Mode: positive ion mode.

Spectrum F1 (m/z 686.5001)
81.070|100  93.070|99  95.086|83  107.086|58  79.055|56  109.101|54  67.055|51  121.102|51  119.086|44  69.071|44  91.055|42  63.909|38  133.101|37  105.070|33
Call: Small ions: 119.086 C9H11+, 109.101 C8H13+, 107.086 C8H11+, 105.070 C8H9+, 95.086 C7H11+, 93.070 C7H9+, 91.055 C7H7+, 81.070 C6H9+, 79.055 C6H7+, 69.071 C5H9+, 67.055 C5H7+. No formula scored well. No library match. Eluted at 8.6 min.

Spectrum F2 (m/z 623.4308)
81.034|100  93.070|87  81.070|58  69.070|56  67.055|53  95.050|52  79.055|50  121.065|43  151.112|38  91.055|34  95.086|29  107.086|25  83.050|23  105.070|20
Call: Small ions: 121.065 C8H9O+, 107.086 C8H11+, 105.070 C8H9+, 95.086 C7H11+, 95.050 C6H7O+, 93.070 C7H9+, 91.055 C7H7+, 83.050 C5H7O+, 81.070 C6H9+, 81.034 C5H5O+, 79.055 C6H7+, 69.070 C5H9+, 67.055 C5H7+. No formula scored well. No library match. Eluted at 8.6 min.

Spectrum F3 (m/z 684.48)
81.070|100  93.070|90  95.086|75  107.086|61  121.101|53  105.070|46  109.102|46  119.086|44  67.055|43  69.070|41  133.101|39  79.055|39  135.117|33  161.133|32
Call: Small ions: 161.133 C12H17+, 119.086 C9H11+, 109.102 C8H13+, 107.086 C8H11+, 105.070 C8H9+, 95.086 C7H11+, 93.070 C7H9+, 81.070 C6H9+, 79.055 C6H7+, 69.070 C5H9+, 67.055 C5H7+. No formula scored well. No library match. Eluted at 8.6 min.

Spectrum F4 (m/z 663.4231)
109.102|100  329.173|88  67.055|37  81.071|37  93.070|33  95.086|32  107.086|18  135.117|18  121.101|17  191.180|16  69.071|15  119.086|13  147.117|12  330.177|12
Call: Small ions: 119.086 C9H11+, 109.102 C8H13+, 107.086 C8H11+, 95.086 C7H11+, 93.070 C7H9+, 81.071 C6H9+, 69.071 C5H9+, 67.055 C5H7+. No formula scored well. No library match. Eluted at 8.6 min.

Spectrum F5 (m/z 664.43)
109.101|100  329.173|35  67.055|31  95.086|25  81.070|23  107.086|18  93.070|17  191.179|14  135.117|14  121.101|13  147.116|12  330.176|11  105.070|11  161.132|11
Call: Small ions: 161.132 C12H17+, 109.101 C8H13+, 107.086 C8H11+, 105.070 C8H9+, 95.086 C7H11+, 93.070 C7H9+, 81.070 C6H9+, 67.055 C5H7+. No formula scored well. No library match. Eluted at 8.6 min.

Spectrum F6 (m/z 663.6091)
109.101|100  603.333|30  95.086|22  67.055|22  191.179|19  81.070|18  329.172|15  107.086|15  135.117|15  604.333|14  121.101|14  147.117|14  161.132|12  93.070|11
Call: Small ions: 161.132 C12H17+, 109.101 C8H13+, 107.086 C8H11+, 95.086 C7H11+, 93.070 C7H9+, 81.070 C6H9+, 67.055 C5H7+. No formula scored well. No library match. Eluted at 8.7 min.

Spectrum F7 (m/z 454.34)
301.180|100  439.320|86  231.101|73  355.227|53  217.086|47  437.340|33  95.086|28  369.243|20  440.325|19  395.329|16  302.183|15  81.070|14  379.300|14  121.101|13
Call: Small ions: 95.086 C7H11+, 81.070 C6H9+. No formula scored well. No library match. Eluted at 8.7 min.

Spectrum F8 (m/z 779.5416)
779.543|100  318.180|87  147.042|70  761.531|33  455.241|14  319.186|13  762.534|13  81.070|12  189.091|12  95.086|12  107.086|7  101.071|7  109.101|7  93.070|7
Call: Small ions: 109.101 C8H13+, 107.086 C8H11+, 101.071 C4H9N2O+, 95.086 C7H11+, 93.070 C7H9+, 81.070 C6H9+. No formula scored well. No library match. Eluted at 8.8 min.

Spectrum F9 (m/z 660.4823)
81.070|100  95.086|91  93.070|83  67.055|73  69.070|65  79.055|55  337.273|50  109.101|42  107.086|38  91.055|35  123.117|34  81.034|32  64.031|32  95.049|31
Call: Small ions: 123.117 C9H15+, 109.101 C8H13+, 107.086 C8H11+, 95.086 C7H11+, 95.049 C6H7O+, 93.070 C7H9+, 91.055 C7H7+, 81.070 C6H9+, 81.034 C5H5O+, 79.055 C6H7+, 69.070 C5H9+, 67.055 C5H7+. No formula scored well. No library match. Eluted at 8.8 min.

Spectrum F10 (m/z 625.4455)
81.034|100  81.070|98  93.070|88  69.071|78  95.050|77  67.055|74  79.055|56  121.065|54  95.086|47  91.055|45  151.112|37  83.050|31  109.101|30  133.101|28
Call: Small ions: 151.112 C10H15O+, 121.065 C8H9O+, 109.101 C8H13+, 95.086 C7H11+, 95.050 C6H7O+, 93.070 C7H9+, 91.055 C7H7+, 83.050 C5H7O+, 81.070 C6H9+, 81.034 C5H5O+, 79.055 C6H7+, 69.071 C5H9+, 67.055 C5H7+. No formula scored well. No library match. Eluted at 8.8 min.

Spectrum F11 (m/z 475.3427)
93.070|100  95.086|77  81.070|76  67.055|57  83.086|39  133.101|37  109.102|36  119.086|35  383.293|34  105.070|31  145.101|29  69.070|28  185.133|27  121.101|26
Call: Small ions: 119.086 C9H11+, 109.102 C8H13+, 105.070 C8H9+, 95.086 C7H11+, 93.070 C7H9+, 83.086 C6H11+, 81.070 C6H9+, 69.070 C5H9+, 67.055 C5H7+. No formula scored well. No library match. Eluted at 8.8 min.

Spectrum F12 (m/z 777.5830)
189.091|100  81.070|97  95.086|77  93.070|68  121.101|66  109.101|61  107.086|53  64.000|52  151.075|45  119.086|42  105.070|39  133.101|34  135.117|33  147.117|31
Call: Small ions: 119.086 C9H11+, 109.101 C8H13+, 107.086 C8H11+, 105.070 C8H9+, 95.086 C7H11+, 93.070 C7H9+, 81.070 C6H9+. No formula scored well. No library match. Eluted at 8.9 min.

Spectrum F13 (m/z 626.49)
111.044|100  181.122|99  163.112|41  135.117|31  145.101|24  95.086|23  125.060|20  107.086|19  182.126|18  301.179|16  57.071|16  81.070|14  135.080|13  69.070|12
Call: Small ions: 125.060 C7H9O2+, 111.044 C6H7O2+, 107.086 C8H11+, 95.086 C7H11+, 81.070 C6H9+, 69.070 C5H9+, 57.071 C4H9+. No formula scored well. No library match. Eluted at 9.0 min.

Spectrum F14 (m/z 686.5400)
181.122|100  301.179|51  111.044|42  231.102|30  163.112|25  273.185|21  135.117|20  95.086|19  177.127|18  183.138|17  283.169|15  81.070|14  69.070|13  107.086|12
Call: Small ions: 111.044 C6H7O2+, 107.086 C8H11+, 95.086 C7H11+, 81.070 C6H9+, 69.070 C5H9+. No formula scored well. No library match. Eluted at 9.0 min.

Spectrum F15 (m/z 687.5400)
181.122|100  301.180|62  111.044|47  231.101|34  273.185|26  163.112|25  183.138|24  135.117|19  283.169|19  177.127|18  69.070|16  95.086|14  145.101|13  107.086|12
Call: Small ions: 111.044 C6H7O2+, 107.086 C8H11+, 95.086 C7H11+, 69.070 C5H9+. No formula scored well. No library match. Eluted at 9.0 min.

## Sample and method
Species: Euphorbiaceae
Acquired on: Q-Exactive Plus
Preparation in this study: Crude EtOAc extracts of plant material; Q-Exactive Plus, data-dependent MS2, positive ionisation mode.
Setting: New Caledonia
Extract: ethyl acetate
Method: Q-Exactive Plus, ddMS2, positive mode
Material: plant crude extract
Dataset: New Caledonian Euphorbiaceae part1
